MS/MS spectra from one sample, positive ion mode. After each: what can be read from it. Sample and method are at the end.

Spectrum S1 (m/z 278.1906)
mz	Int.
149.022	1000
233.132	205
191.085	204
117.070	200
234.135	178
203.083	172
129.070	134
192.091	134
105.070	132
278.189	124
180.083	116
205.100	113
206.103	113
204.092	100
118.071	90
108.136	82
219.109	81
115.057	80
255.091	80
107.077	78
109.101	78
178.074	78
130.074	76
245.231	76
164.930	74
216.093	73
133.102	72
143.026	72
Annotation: Tentative composition C20H24N+. Some main peaks are unassigned, so the spectrum may be mixed. tR 453 s.

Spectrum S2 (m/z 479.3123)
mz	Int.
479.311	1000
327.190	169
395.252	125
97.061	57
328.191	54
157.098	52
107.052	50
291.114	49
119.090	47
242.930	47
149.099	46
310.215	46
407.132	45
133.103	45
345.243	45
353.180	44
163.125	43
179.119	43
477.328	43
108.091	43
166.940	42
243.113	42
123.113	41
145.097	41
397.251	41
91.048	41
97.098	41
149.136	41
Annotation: Tentative composition C29H44NaO4+. This scan alone may not settle the call. tR 456 s.

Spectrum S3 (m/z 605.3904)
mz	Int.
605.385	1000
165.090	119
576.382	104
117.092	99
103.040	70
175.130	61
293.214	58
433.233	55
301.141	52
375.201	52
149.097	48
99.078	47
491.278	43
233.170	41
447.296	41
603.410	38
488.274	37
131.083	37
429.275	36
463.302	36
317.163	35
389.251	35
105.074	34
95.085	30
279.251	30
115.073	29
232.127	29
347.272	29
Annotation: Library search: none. No formula scored well. Fragments with one fitting formula: 149.097 C10H13O+, 95.085 C7H11+. tR 465 s.

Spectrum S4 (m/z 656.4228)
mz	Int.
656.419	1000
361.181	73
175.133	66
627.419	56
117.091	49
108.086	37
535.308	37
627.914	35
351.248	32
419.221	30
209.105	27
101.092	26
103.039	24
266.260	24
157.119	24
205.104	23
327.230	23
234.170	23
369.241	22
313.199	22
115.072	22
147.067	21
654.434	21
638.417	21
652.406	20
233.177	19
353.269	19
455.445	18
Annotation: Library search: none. No formula scored well. Fragments with one fitting formula: 103.039 C4H7O3+. tR 475 s.

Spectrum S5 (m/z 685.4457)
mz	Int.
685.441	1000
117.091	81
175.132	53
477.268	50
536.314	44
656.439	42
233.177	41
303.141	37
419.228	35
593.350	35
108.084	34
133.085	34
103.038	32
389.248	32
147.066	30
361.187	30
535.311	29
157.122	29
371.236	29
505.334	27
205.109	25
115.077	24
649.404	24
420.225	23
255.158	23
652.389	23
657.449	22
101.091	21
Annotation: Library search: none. No formula scored well. Neutral losses: CO to 657.449. Fragments with one fitting formula: 103.038 C4H7O3+. tR 487 s.

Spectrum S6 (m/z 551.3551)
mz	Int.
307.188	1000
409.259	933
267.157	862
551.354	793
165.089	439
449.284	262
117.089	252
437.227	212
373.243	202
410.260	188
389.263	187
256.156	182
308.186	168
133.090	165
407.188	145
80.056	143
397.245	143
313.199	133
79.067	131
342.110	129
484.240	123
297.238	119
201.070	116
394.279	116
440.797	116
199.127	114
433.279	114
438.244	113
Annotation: C29H52NaO8+; most likely C29H52O8 as [M+Na]+. No structure assigned. This scan alone may not settle the call. Confidence 0.92. tR 492 s.

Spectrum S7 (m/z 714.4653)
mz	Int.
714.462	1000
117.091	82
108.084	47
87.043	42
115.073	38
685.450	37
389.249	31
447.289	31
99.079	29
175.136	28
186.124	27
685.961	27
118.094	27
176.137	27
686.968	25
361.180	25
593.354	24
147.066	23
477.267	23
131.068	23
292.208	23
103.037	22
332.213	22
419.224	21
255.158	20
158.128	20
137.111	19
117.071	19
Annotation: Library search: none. No formula scored well. Fragments with one fitting formula: 158.128 C7H16N3O+, 117.071 C9H9+, 87.043 C4H7O2+. tR 498 s.

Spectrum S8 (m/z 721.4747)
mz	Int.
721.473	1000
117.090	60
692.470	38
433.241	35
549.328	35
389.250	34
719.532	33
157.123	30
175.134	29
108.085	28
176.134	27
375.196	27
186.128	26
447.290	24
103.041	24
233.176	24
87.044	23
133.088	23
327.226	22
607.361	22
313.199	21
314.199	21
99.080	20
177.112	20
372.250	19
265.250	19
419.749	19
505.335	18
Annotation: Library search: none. No formula scored well. Fragments with one fitting formula: 87.044 C4H7O2+. tR 512 s.

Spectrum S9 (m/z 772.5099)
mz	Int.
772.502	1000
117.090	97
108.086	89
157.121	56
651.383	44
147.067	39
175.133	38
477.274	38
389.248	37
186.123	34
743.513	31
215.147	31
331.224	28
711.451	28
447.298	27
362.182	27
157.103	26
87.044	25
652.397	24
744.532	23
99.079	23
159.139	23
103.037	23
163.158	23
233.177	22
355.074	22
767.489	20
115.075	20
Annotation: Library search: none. No formula scored well. Fragments with one fitting formula: 159.139 C9H19O2+, 87.044 C4H7O2+. tR 519 s.

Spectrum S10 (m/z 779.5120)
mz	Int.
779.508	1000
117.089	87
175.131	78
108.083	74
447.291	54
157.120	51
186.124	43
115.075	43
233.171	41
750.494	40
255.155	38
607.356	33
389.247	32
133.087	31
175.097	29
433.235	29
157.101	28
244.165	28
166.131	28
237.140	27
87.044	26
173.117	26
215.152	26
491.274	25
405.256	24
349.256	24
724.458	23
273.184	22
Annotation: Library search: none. No formula scored well. Fragments with one fitting formula: 157.101 C12H13+, 87.044 C4H7O2+. tR 531 s.

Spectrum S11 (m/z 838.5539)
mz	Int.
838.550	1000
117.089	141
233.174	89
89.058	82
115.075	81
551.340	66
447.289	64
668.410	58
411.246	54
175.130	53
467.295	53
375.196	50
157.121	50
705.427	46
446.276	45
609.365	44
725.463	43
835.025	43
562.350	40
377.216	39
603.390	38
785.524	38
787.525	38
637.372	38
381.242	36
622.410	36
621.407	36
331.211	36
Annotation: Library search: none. No formula scored well. tR 535 s.

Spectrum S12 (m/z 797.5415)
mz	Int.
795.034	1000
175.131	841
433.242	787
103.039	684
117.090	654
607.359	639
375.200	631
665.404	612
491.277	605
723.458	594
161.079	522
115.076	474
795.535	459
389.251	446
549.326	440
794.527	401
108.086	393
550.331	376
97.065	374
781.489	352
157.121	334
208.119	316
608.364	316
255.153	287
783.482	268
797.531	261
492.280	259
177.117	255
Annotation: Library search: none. No formula scored well. Fragments with one fitting formula: 115.076 C6H11O2+, 103.039 C4H7O3+. tR 542 s.

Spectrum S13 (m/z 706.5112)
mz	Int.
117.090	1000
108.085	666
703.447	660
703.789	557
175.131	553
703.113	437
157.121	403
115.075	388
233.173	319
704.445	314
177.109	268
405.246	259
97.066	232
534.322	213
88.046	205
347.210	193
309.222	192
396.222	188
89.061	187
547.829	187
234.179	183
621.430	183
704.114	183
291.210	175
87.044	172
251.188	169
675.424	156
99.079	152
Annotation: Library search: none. No formula scored well. Fragments with one fitting formula: 89.061 C4H9O2+, 87.044 C4H7O2+. tR 546 s.

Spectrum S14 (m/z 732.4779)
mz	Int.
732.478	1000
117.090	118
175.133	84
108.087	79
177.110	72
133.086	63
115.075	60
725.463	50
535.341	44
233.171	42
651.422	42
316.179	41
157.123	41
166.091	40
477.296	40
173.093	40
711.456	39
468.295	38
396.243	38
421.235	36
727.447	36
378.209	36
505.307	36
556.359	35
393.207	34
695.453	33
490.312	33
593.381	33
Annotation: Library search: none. No formula scored well. Fragments with one fitting formula: 157.123 C9H17O2+. tR 560 s.

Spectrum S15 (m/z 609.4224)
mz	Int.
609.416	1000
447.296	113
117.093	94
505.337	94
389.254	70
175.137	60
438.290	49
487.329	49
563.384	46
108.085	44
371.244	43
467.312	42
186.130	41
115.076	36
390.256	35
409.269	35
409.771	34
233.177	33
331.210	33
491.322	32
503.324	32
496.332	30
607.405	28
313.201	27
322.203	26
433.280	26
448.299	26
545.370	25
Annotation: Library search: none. No formula scored well. Neutral losses: C2H6O to 563.384. Fragments with one fitting formula: 115.076 C6H11O2+. tR 608 s.

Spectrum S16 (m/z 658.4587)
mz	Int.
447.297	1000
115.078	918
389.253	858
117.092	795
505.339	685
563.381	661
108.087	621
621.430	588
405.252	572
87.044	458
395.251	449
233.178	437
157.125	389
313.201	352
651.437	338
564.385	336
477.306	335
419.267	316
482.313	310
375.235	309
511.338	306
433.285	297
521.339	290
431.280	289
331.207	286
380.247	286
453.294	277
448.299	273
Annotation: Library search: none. No formula scored well. Fragments with one fitting formula: 117.092 C6H13O2+, 87.044 C4H7O2+. tR 610 s.

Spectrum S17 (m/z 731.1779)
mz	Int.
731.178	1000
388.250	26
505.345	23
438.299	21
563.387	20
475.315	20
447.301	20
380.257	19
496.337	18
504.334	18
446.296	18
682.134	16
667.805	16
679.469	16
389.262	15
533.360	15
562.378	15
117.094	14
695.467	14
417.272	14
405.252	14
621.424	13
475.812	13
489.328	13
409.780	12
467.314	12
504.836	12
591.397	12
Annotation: Tentative composition C32H36NaO18+. This scan alone may not settle the call. tR 646 s.

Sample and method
Organism: Mus musculus
MS platform: maXis
Treatment: drinking water only (control)
Material: feces
Treatment stage: Post-treatment
Method: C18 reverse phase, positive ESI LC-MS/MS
Time: day after treatment: d9
Keywords: Metabolomics
